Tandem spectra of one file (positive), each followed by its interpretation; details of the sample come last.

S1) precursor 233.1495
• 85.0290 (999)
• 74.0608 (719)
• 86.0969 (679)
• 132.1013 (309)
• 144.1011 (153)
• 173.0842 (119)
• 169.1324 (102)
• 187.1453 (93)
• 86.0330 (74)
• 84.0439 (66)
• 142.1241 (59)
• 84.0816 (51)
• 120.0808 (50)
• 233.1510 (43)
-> Tentatively Threonylleucine, CC(C)CC(NC(=O)C(N)C(C)O)C(=O)O or a related isomer (C10H20N2O4, [M+H]+). Class: Carboxylic acids and derivatives. RT 40 s.
Annotated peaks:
- 233.1510 C10H21N2O4+ (precursor)
- 169.1324 C9H17N2O+
- 144.1011 C7H14NO2+
- 132.1013 C6H14NO2+
- 120.0808 C8H10N+
- 86.0969 C5H12N+
- 85.0290 C4H5O2+
- 84.0816 C5H10N+
- 84.0439 C4H6NO+
- 74.0608 C3H8NO+
Possible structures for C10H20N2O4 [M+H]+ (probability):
- Threonylleucine, CC(C)CC(NC(=O)C(N)C(C)O)C(=O)O: 0.49
- Thr-Ile, CCC(C)C(NC(=O)C(N)C(C)O)C(=O)O: 0.07
- something else: 0.44

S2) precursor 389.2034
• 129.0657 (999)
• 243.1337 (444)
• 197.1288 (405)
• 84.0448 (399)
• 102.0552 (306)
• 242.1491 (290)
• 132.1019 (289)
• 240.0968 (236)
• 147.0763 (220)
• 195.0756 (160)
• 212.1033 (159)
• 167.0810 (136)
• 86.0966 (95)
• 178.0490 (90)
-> Tentatively Glu-Gln-Leu, CC(C)CC(NC(=O)C(CCC(N)=O)NC(=O)C(N)CCC(=O)O)C(=O)O or a related isomer (C16H28N4O7, [M+H]+). RT 58 s.
Annotated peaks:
- 243.1337 C11H19N2O4+
- 242.1491 C11H20N3O3+
- 240.0968 C10H14N3O4+
- 212.1033 C9H14N3O3+
- 197.1288 C10H17N2O2+
- 195.0756 C9H11N2O3+
- 178.0490 C9H8NO3+
- 167.0810 C8H11N2O2+
- 147.0763 C5H11N2O3+
- 132.1019 C6H14NO2+
- 129.0657 C5H9N2O2+
- 102.0552 C4H8NO2+
- 86.0966 C5H12N+
- 84.0448 C4H6NO+
Possible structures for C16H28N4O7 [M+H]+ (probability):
- Glu-Gln-Leu, CC(C)CC(NC(=O)C(CCC(N)=O)NC(=O)C(N)CCC(=O)O)C(=O)O: 0.24
- Glu-Gln-Ile, CCC(C)C(NC(=O)C(CCC(N)=O)NC(=O)C(N)CCC(=O)O)C(=O)O: 0.06
- Gln-Glu-Leu, CC(C)CC(NC(=O)C(CCC(=O)O)NC(=O)C(N)CCC(N)=O)C(=O)O: 0.03
- something else: 0.67

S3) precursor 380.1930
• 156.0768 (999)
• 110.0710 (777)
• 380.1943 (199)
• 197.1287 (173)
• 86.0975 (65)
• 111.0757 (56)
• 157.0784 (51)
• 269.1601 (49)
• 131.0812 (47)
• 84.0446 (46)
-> Tentative composition C17H26N5O5+. RT 49 s.
Annotated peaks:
- 380.1943 C17H26N5O5+ (precursor)
- 269.1601 C12H21N4O3+
- 197.1287 C10H17N2O2+
- 156.0768 C6H10N3O2+
- 131.0812 C5H11N2O2+
- 110.0710 C5H8N3+
- 84.0446 C4H6NO+

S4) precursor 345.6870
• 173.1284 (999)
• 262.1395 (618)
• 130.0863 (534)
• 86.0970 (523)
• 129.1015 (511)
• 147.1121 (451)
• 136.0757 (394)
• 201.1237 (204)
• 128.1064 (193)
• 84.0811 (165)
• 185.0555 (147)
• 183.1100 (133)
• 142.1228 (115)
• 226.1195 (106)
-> Small ions: 142.1228 C8H16NO+, 136.0757 C8H10NO+, 130.0863 C6H12NO2+, 128.1064 C7H14NO+, 84.0811 C5H10N+. RT 57 s.

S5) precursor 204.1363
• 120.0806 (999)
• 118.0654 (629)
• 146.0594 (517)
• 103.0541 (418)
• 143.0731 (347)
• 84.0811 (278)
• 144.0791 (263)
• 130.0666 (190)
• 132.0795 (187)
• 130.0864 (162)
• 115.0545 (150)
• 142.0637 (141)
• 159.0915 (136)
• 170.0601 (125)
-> Small ions: 159.0915 C10H11N2+, 146.0594 C9H8NO+, 130.0864 C6H12NO2+, 120.0806 C8H10N+, 103.0541 C8H7+, 84.0811 C5H10N+. RT 60 s.

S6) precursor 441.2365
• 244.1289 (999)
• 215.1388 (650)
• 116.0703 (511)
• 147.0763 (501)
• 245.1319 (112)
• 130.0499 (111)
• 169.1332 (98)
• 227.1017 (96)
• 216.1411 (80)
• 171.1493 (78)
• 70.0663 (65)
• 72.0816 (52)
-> Small ions: 171.1493 C9H19N2O+, 169.1332 C9H17N2O+, 147.0763 C5H11N2O3+, 130.0499 C5H8NO3+, 116.0703 C5H10NO2+. RT 38 s.

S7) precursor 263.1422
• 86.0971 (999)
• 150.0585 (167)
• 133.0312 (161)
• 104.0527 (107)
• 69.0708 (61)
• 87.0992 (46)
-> Ion C11H23N2O3S+, likely [M+H]+ of C11H22N2O3S; structure open. RT 62 s.
Annotated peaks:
- 150.0585 C5H12NO2S+
- 133.0312 C5H9O2S+
- 104.0527 C4H10NS+
- 86.0971 C5H12N+
Possible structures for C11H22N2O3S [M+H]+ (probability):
- Leu-met, CSCCC(NC(=O)C(N)CC(C)C)C(=O)O: 0.17
- H-Ile-Met-OH, CCC(C)C(N)C(=O)NC(CCSC)C(=O)O: 0.07
- something else: 0.76

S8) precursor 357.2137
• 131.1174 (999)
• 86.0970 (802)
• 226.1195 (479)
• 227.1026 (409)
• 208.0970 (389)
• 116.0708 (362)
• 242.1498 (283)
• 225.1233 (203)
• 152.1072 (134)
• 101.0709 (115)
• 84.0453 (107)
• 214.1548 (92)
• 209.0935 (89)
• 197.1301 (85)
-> Tentatively Ile-Gln-Pro, CCC(C)C(N)C(=O)NC(CCC(N)=O)C(=O)N1CCCC1C(=O)O or a related isomer (C16H28N4O5, [M+H]+). RT 61 s.
Annotated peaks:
- 242.1498 C11H20N3O3+
- 227.1026 C10H15N2O4+
- 226.1195 C12H18O4+•
- 225.1233 C11H17N2O3+
- 214.1548 C10H20N3O2+
- 208.0970 C11H14NO3+
- 152.1072 C9H14NO+
- 131.1174 C6H15N2O+
- 116.0708 C5H10NO2+
- 101.0709 C4H9N2O+
- 86.0970 C5H12N+

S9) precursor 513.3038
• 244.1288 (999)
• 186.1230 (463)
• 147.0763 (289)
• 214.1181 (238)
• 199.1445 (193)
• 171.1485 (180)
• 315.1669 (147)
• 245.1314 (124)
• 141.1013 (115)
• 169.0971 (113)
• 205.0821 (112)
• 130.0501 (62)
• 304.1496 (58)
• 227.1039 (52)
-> Small ions: 171.1485 C9H19N2O+, 169.0971 C8H13N2O2+, 147.0763 C5H11N2O3+, 130.0501 C5H8NO3+. RT 55 s.

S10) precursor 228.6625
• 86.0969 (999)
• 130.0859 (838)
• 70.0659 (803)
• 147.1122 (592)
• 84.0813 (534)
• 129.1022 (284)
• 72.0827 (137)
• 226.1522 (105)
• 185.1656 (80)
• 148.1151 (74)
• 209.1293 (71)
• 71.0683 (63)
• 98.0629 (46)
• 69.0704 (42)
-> No annotation. RT 29 s.

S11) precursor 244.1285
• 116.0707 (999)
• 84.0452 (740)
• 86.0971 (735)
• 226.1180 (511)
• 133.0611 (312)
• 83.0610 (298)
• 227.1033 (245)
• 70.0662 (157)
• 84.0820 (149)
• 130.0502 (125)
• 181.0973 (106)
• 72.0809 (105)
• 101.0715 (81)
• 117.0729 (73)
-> Tentatively glutaminylproline, NC(=O)CCC(N)C(=O)N1CCCC1C(=O)O or a related isomer (C10H17N3O4, [M+H]+). RT 20 s.
Annotated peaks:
- 226.1180 C10H16N3O3+
- 181.0973 C9H13N2O2+
- 133.0611 C4H9N2O3+
- 130.0502 C5H8NO3+
- 116.0707 C5H10NO2+
- 101.0715 C4H9N2O+
- 86.0971 C5H12N+
- 84.0452 C4H6NO+
- 83.0610 C4H7N2+
- 72.0809 C4H10N+
Possible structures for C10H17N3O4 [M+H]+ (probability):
- glutaminylproline, NC(=O)CCC(N)C(=O)N1CCCC1C(=O)O: 0.55
- something else: 0.45

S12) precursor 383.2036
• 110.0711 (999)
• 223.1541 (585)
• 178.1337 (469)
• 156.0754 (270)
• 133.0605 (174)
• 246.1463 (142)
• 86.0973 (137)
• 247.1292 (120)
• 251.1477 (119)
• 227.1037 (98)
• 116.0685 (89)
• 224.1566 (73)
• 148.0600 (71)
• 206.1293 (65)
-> Tentative composition C16H27N6O5+. RT 20 s.
Annotated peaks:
- 206.1293 C11H16N3O+
- 178.1337 C10H16N3+
- 148.0600 C5H10NO4+
- 133.0605 C4H9N2O3+
- 110.0711 C5H8N3+
Possible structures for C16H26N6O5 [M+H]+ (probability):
- CC(C)CC(NC(=O)C(N)Cc1cnc[nH]1)C(=O)NC(CC(N)=O)C(=O)O: 0.14
- CCC(C)C(NC(=O)C(N)Cc1cnc[nH]1)C(=O)NC(CC(N)=O)C(=O)O: 0.11
- something else: 0.75

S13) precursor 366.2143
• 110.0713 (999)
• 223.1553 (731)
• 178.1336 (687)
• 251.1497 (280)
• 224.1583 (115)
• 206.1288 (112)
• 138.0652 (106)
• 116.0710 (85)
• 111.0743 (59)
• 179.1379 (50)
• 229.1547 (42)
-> Tentatively CC(C)CC(NC(=O)C(N)Cc1cnc[nH]1)C(=O)N1CCCC1C(=O)O or a related isomer (C17H27N5O4, [M+H]+). RT 72 s.
Annotated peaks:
- 251.1497 C12H19N4O2+
- 229.1547 C11H21N2O3+
- 223.1553 C11H19N4O+
- 206.1288 C11H16N3O+
- 178.1336 C10H16N3+
- 138.0652 C6H8N3O+
- 116.0710 C5H10NO2+
- 110.0713 C5H8N3+
Possible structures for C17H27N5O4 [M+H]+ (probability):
- CC(C)CC(NC(=O)C(N)Cc1cnc[nH]1)C(=O)N1CCCC1C(=O)O: 0.26
- CCC(C)C(NC(=O)C(N)Cc1cnc[nH]1)C(=O)N1CCCC1C(=O)O: 0.16
- something else: 0.58

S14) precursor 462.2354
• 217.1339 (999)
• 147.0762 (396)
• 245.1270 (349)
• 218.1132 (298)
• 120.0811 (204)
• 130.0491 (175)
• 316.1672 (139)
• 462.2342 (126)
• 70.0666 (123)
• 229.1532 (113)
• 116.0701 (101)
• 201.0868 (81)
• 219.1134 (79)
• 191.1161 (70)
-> Likely metal adduct ion. RT 66 s.

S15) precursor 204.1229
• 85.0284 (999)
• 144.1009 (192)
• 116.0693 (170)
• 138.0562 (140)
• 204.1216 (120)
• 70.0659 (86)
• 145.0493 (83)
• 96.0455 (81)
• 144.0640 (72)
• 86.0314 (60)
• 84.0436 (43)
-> [M]+ of C9H18NO4; best candidate, uncertain: Acetylcarnitine, CC(=O)OC(CC(=O)O)C[N+](C)(C)C. The call may need more than this one scan. RT 18 s.
Annotated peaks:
- 204.1216 C9H18NO4+ (precursor)
- 145.0493 C6H9O4+
- 144.1009 C7H14NO2+
- 85.0284 C4H5O2+
- 84.0436 C4H6NO+
- 70.0659 C4H8N+
Possible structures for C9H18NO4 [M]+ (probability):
- Acetylcarnitine, CC(=O)OC(CC(=O)O)C[N+](C)(C)C: 0.66
- something else: 0.34

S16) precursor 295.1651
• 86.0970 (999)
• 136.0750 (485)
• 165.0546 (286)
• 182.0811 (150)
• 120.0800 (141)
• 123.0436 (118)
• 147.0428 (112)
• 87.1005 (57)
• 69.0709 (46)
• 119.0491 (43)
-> Tentatively H-Leu-Tyr-OH, CC(C)CC(N)C(=O)NC(Cc1ccc(O)cc1)C(=O)O or a related isomer (C15H22N2O4, [M+H]+). Class: Carboxylic acids and derivatives. RT 63 s.
Annotated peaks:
- 182.0811 C9H12NO3+
- 165.0546 C9H9O3+
- 147.0428 C9H7O2+
- 136.0750 C8H10NO+
- 123.0436 C7H7O2+
- 120.0800 C8H10N+
- 119.0491 C8H7O+
- 86.0970 C5H12N+
Possible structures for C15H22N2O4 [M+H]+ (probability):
- H-Leu-Tyr-OH, CC(C)CC(N)C(=O)NC(Cc1ccc(O)cc1)C(=O)O: 0.57
- Ile-Tyr, CCC(C)C(N)C(=O)NC(Cc1ccc(O)cc1)C(=O)O: 0.09
- something else: 0.34

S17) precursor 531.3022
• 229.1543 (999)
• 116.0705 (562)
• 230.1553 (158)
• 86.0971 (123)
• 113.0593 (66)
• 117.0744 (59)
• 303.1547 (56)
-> Small ions: 116.0705 C5H10NO2+, 113.0593 C6H9O2+. Candidate ion formulas, none certain: C24H43N4O9+ 0.17. RT 63 s.

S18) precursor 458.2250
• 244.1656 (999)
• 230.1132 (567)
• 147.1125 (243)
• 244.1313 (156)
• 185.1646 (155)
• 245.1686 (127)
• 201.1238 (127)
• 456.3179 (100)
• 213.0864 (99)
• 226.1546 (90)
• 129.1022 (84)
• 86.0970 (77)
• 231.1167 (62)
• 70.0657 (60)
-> Small ions: 147.1125 C6H15N2O2+, 129.1022 C6H13N2O+. RT 28 s.

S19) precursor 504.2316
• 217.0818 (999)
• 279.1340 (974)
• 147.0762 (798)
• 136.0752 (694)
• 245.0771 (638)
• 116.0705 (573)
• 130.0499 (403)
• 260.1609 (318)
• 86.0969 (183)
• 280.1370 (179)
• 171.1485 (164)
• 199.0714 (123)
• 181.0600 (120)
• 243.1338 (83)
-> Ion C20H34N5O10+, likely [M+H]+ of C20H33N5O10; structure open. RT 39 s.
Annotated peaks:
- 279.1340 C14H19N2O4+
- 260.1609 C11H22N3O4+
- 245.0771 C9H13N2O6+
- 243.1338 C11H19N2O4+
- 217.0818 C8H13N2O5+
- 199.0714 C8H11N2O4+
- 181.0600 C8H9N2O3+
- 171.1485 C9H19N2O+
- 147.0762 C5H11N2O3+
- 136.0752 C8H10NO+
- 130.0499 C5H8NO3+
- 116.0705 C5H10NO2+
- 86.0969 C5H12N+

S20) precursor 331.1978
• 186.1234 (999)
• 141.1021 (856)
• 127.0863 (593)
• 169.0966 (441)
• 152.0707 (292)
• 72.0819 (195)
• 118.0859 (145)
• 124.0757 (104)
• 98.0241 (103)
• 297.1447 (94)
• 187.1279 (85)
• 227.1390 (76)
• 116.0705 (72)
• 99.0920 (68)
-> Tentatively Asn-Val-Val, CC(C)C(NC(=O)C(NC(=O)C(N)CC(N)=O)C(C)C)C(=O)O or a related isomer (C14H26N4O5, [M+H]+). RT 51 s.
Annotated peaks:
- 227.1390 C11H19N2O3+
- 186.1234 C8H16N3O2+
- 169.0966 C8H13N2O2+
- 152.0707 C8H10NO2+
- 141.1021 C7H13N2O+
- 127.0863 C6H11N2O+
- 124.0757 C7H10NO+
- 118.0859 C5H12NO2+
- 116.0705 C5H10NO2+
- 99.0920 C5H11N2+
- 98.0241 C4H4NO2+
Possible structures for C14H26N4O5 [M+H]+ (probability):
- Asn-Val-Val, CC(C)C(NC(=O)C(NC(=O)C(N)CC(N)=O)C(C)C)C(=O)O: 0.61
- something else: 0.39

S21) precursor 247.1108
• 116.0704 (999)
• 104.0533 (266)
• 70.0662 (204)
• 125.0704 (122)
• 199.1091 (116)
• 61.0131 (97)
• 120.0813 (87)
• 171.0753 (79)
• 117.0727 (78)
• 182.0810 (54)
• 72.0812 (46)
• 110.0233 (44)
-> Likely Methionylproline, CSCCC(N)C(=O)N1CCCC1C(=O)O or a close isomer (C10H18N2O3S, [M+H]+). Class: Carboxylic acids and derivatives. RT 36 s.
Annotated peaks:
- 182.0810 C9H12NO3+
- 171.0753 C7H11N2O3+
- 125.0704 C6H9N2O+
- 120.0813 C8H10N+
- 116.0704 C5H10NO2+
- 110.0233 C5H4NO2+
- 104.0533 C4H10NS+
- 72.0812 C4H10N+
Possible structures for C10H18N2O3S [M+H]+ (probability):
- Methionylproline, CSCCC(N)C(=O)N1CCCC1C(=O)O: 0.75
- something else: 0.25

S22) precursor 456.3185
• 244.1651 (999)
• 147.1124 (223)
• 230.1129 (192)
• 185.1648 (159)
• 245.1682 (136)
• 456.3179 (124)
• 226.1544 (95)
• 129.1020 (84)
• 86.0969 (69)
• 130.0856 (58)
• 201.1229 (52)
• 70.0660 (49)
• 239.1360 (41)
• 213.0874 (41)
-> Small ions: 147.1124 C6H15N2O2+, 130.0856 C6H12NO2+, 129.1020 C6H13N2O+. RT 29 s.

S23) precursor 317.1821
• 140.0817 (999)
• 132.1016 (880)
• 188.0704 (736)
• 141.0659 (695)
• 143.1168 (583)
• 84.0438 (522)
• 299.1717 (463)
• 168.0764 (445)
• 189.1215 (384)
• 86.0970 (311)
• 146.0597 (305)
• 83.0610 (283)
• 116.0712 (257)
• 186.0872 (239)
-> Tentative composition C13H25N4O5+. RT 55 s.
Annotated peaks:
- 299.1717 C13H23N4O4+
- 188.0704 C11H10NO2+
- 186.0872 C7H12N3O3+
- 168.0764 C7H10N3O2+
- 146.0597 C9H8NO+
- 143.1168 C7H15N2O+
- 141.0659 C6H9N2O2+
- 140.0817 C6H10N3O+
- 132.1016 C6H14NO2+
- 116.0712 C5H10NO2+
- 86.0970 C5H12N+
- 84.0438 C4H6NO+
- 83.0610 C4H7N2+
Possible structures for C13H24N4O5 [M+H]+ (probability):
- CC(C)CC(NC(=O)CNC(=O)CNC(=O)C(C)N)C(=O)O: 0.10
- Gln-Gly-Leu, CC(C)CC(NC(=O)CNC(=O)C(N)CCC(N)=O)C(=O)O: 0.05
- Gln-Gly-Ile, CCC(C)C(NC(=O)CNC(=O)C(N)CCC(N)=O)C(=O)O: 0.04
- Gly-Gln-Leu, CC(C)CC(NC(=O)C(CCC(N)=O)NC(=O)CN)C(=O)O: 0.04
- something else: 0.77

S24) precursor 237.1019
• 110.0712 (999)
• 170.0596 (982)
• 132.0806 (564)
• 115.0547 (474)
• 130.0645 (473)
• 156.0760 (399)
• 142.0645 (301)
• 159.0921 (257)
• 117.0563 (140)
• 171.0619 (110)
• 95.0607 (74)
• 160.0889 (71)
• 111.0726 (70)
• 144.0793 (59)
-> Small ions: 142.0645 C10H8N+, 130.0645 C9H8N+, 95.0607 C5H7N2+. RT 76 s.

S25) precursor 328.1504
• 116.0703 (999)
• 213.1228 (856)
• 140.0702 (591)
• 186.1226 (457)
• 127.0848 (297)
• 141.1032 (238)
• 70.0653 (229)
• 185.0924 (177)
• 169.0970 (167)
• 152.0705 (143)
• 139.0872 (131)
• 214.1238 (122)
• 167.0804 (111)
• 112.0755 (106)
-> Small ions: 169.0970 C8H13N2O2+, 152.0705 C8H10NO2+, 140.0702 C7H10NO2+, 116.0703 C5H10NO2+, 112.0755 C6H10NO+, 70.0653 C4H8N+. Candidate ion formulas, none certain: C14H22N3O6+ 0.10. RT 50 s.

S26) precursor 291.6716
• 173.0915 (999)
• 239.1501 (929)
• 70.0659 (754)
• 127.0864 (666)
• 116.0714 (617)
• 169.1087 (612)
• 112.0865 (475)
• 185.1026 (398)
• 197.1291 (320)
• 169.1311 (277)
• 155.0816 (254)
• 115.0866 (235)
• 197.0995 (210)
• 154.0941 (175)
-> Not annotated. RT 46 s.

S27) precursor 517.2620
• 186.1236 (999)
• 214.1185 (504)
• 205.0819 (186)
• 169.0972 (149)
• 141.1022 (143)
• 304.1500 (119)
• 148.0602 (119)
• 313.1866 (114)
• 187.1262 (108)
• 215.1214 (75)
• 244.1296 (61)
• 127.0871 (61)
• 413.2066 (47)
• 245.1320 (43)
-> Tentative composition C21H37N6O9+. RT 56 s.
Annotated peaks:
- 313.1866 C14H25N4O4+
- 304.1500 C12H22N3O6+
- 244.1296 C10H18N3O4+
- 214.1185 C9H16N3O3+
- 186.1236 C8H16N3O2+
- 169.0972 C8H13N2O2+
- 148.0602 C5H10NO4+
- 141.1022 C7H13N2O+
- 127.0871 C6H11N2O+

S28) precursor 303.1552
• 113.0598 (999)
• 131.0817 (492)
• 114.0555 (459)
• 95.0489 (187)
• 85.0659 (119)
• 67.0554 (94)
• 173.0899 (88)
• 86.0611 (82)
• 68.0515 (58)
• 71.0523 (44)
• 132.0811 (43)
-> Likely CC(=O)NC(CCCN(O)C(=O)C=C(C)CCO)C(=O)O (C13H22N2O6, [M+H]+). RT 61 s.
Annotated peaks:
- 132.0811 C9H10N+
- 131.0817 C5H11N2O2+
- 114.0555 C5H8NO2+
- 113.0598 C6H9O2+ (piece *C(=O)C=C(C)CCO)
- 95.0489 C6H7O+
Possible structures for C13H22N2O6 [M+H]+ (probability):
- CC(=O)NC(CCCN(O)C(=O)C=C(C)CCO)C(=O)O: 0.74
- something else: 0.26

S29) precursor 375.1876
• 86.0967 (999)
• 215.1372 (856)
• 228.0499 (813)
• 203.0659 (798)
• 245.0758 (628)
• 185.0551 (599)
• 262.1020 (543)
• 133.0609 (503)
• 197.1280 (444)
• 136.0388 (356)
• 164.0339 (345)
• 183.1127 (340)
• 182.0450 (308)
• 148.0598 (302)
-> Tentatively Ile-Asn-Glu, CCC(C)C(N)C(=O)NC(CC(N)=O)C(=O)NC(CCC(=O)O)C(=O)O or a related isomer (C15H26N4O7, [M+H]+). RT 25 s.
Annotated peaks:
- 262.1020 C9H16N3O6+
- 245.0758 C9H13N2O6+
- 228.0499 C9H10NO6+
- 203.0659 C7H11N2O5+
- 197.1280 C10H17N2O2+
- 185.0551 C7H9N2O4+
- 183.1127 C9H15N2O2+
- 182.0450 C8H8NO4+
- 164.0339 C8H6NO3+
- 148.0598 C5H10NO4+
- 136.0388 C7H6NO2+
- 133.0609 C4H9N2O3+
- 86.0967 C5H12N+
Possible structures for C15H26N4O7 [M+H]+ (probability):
- Leu-Asn-Glu, CC(C)CC(N)C(=O)NC(CC(N)=O)C(=O)NC(CCC(=O)O)C(=O)O: 0.07
- Ile-Asn-Glu, CCC(C)C(N)C(=O)NC(CC(N)=O)C(=O)NC(CCC(=O)O)C(=O)O: 0.06
- something else: 0.87

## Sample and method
Source given for the study: food fermentation metagenome
Instrument: maXis
Preparation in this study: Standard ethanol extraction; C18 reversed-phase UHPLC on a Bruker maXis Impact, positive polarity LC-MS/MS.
Sample: extract: ethanol; method: C18 RP-UHPLC, positive, maXis Impact; food category: Cheese_goat_semi_hard_or_soft; material: natural cheese
Data set: GFOP - Food - Plate7 cheese
